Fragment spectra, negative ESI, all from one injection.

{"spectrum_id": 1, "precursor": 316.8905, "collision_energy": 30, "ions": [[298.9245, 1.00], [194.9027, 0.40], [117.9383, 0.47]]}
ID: Likely inorganic or metal-containing ion. This scan alone may not settle the call. Estimated probability 0.78. Retention time: 7.9 min.

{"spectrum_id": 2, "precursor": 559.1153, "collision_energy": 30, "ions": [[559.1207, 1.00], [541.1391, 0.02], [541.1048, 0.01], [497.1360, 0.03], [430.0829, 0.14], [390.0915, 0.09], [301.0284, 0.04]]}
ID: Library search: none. Ranked ion formulas (unconfirmed): C29H23N2O8S- (88% of fragment height). Retention time: 7.9 min.

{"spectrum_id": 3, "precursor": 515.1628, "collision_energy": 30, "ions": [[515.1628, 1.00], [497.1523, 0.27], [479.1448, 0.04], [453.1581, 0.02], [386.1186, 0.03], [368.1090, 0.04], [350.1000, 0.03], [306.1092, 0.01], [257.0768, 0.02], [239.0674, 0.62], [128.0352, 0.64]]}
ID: C20H27N4O12-; most likely C20H28N4O12 as [M-H]-. No structure assigned. Estimated probability 0.85. Retention time: 7.9 min.
Peaks: 128.0352: C5H6NO3-; 239.0674: C10H11N2O5-; 350.1000: C15H16N3O7-; 368.1090: C15H18N3O8-; 386.1186: C15H20N3O9-; 479.1448: C20H23N4O10- loss of 2 H2O; 497.1523: C20H25N4O11- loss of H2O; 515.1628: precursor
Structure candidates for C20H28N4O12 [M-H]-, most likely first: 13% O=C(O)CCC(NC(=O)C(CCC(=O)O)NC(=O)C(CCC(=O)O)NC(=O)C1CCC(=O)N1)C(=O)O (in silico); 7% O=C(O)CCC1NC(=O)C(CCC(=O)O)NC(=O)C(CCC(=O)O)NC(=O)C(CCC(=O)O)NC1=O (in silico); 80% none of these

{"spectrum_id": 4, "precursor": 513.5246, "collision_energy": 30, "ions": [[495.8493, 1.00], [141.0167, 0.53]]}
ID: Ion formula probably C33H69O3-. This scan alone may not settle the call. Much of the strong signal is not assigned to this ion. Retention time: 7.9 min.

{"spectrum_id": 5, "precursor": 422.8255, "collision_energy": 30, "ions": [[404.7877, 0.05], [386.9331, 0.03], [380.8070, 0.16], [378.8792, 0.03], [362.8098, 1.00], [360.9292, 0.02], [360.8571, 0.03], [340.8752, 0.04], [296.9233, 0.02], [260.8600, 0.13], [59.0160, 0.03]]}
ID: Likely inorganic or metal-containing ion. Estimated probability 0.80. Retention time: 8.0 min.

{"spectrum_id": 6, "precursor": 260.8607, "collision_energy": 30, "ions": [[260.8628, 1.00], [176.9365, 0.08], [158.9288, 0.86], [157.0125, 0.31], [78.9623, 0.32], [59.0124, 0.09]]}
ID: Likely inorganic or metal-containing ion. This scan alone may not settle the call. Estimated probability 0.78. Retention time: 8.0 min.

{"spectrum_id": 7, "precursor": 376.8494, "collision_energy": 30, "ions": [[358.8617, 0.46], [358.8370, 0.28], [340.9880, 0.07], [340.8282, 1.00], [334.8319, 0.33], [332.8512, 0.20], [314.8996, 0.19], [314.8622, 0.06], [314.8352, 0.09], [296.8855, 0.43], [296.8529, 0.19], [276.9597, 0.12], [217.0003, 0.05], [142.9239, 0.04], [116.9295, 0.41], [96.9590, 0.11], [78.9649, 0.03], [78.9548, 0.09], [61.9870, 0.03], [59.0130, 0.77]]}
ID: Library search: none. No confident formula. Neutral losses: 2 H2O to 340.8282, HPO3 to 296.8855. Fragments with one fitting formula: 59.0130 C2H3O2-. Retention time: 8.0 min.

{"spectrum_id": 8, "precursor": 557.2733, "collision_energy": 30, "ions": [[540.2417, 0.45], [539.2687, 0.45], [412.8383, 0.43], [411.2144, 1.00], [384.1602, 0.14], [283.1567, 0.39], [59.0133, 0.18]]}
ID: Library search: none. No confident formula. Neutral losses: C6H10O4 to 411.2144. Fragments with one fitting formula: 59.0133 C2H3O2-. Retention time: 8.0 min.

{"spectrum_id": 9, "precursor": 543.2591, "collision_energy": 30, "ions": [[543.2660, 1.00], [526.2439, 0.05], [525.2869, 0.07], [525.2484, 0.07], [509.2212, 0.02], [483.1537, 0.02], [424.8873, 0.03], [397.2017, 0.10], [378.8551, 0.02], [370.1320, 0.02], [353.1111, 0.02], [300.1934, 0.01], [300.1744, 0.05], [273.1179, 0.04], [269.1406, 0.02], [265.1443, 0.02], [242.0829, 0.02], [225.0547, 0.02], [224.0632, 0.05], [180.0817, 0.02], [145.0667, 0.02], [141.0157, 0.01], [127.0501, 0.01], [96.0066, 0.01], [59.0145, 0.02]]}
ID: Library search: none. No confident formula. Neutral losses: H2O to 525.2484, C6H10O4 to 397.2017. Fragments with one fitting formula: 59.0145 C2H3O2-. Retention time: 8.0 min.

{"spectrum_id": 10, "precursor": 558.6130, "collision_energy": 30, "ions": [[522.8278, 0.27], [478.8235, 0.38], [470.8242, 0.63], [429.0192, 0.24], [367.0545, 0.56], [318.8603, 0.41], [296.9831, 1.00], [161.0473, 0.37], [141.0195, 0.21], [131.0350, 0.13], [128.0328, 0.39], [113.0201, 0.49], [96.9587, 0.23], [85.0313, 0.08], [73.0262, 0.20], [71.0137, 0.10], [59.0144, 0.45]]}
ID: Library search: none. No confident formula. Fragments with one fitting formula: 71.0137 C3H3O2-, 59.0144 C2H3O2-. Retention time: 8.0 min.

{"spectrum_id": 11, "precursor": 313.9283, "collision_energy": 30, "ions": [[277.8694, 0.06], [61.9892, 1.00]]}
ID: Likely inorganic or metal-containing ion. This scan alone may not settle the call. Estimated probability 0.78. Retention time: 8.1 min.

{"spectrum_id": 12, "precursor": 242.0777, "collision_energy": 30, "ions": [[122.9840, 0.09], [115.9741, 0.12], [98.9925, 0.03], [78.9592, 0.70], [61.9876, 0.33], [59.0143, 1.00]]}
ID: Ion formula probably C9H12N3O5-. Estimated probability 0.83. The spectrum may be mixed. Retention time: 8.1 min.
Peaks: 59.0143: C2H3O2-; 115.9741: C3O5-•

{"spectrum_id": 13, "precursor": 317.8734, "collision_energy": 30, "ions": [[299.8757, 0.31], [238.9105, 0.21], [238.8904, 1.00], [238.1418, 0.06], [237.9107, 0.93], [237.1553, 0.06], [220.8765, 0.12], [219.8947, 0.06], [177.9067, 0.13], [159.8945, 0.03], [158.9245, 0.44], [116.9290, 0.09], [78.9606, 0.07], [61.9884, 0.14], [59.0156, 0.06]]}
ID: Likely inorganic or metal-containing ion. Estimated probability 0.80. Retention time: 8.2 min.

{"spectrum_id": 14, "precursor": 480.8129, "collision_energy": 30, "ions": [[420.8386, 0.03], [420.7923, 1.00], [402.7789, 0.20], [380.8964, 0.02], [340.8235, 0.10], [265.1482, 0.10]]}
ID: Likely inorganic or metal-containing ion. Estimated probability 0.80. Retention time: 8.3 min.

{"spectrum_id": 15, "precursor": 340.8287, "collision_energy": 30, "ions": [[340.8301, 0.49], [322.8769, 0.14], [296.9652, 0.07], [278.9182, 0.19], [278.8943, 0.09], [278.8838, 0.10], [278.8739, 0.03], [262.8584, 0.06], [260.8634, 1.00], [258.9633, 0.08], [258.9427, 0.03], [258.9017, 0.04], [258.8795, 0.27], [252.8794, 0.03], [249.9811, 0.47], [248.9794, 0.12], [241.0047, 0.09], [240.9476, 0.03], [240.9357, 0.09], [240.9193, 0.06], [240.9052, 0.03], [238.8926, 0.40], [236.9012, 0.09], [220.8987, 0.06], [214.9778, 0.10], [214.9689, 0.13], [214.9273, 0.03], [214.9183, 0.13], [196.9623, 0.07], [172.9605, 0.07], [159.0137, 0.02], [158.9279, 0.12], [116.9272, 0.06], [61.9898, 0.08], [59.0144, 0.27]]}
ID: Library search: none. No confident formula. Neutral losses: HPO3 to 260.8634. Fragments with one fitting formula: 59.0144 C2H3O2-. The spectrum may be mixed. Retention time: 8.3 min.

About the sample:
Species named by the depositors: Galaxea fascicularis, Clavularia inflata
Acquired on: ABI Sciex 6600 TripleTOF
This injection: treatment: control (27 °C); method: HILIC, negative mode; material: whole coral holobiont; time: 72 h; chromatography: HILIC; ACQUITY UPLC BEH Amide (100 x 2.1mm,1.7um)
Study: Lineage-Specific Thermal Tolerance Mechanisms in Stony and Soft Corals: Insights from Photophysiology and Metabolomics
